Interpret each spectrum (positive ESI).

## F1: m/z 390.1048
strong (>30%): 163.0399 [C9H7O3+]
medium (5-30%): 86.0975 145.0295 [C9H5O2+]
weak (<5%): 69.0711 96.8601 97.0296 115.0398 117.0346 135.0448
Call: [M+NH4]+ of C15H16O11; best candidate, uncertain: 2-O-caffeoylglucaric acid, O=C(C=Cc1ccc(O)c(O)c1)OC(C(=O)O)C(O)C(O)C(O)C(=O)O. Class: Organooxygen compounds. Confidence 0.56.
Structure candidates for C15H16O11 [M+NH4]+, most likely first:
  0.56 2-O-caffeoylglucaric acid, O=C(C=Cc1ccc(O)c(O)c1)OC(C(=O)O)C(O)C(O)C(O)C(=O)O
  0.06 O=C(C=Cc1ccc(O)c(O)c1)OC(=O)C(O)C(O)C(O)C(O)C(=O)O
  0.04 2-caffeoylaltraric acid, O=C(O)C(O)C(O)C(O)C(O)(C(=O)O)C(=O)C=Cc1ccc(O)c(O)c1
  0.34 other

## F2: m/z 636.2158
strong (>30%): 161.0608 [C10H9O2+] 203.0724 [C12H11O3+] 207.0668 [C11H11O4+] 231.0670 [C13H11O4+] 249.0777 [C13H13O5+] 295.0836 [C14H15O7+]
medium (5-30%): 96.8633 115.0401 [C5H7O3+] 189.0565 [C11H9O3+] 237.0304 259.0621 [C14H11O5+] 277.0727 [C14H13O6+] 530.7862
weak (<5%): 142.8643
Call: Ion formula probably C26H38NO17+. Confidence 0.54.

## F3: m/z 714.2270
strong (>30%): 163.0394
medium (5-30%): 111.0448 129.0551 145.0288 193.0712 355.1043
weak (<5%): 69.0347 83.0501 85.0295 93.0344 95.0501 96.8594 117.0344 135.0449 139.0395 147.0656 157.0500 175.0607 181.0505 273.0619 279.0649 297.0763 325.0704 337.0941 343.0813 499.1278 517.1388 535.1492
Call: Fragments with one fitting formula: 111.0448 C6H7O2+. Formula candidates: C31H40NO18+, score 0.19.
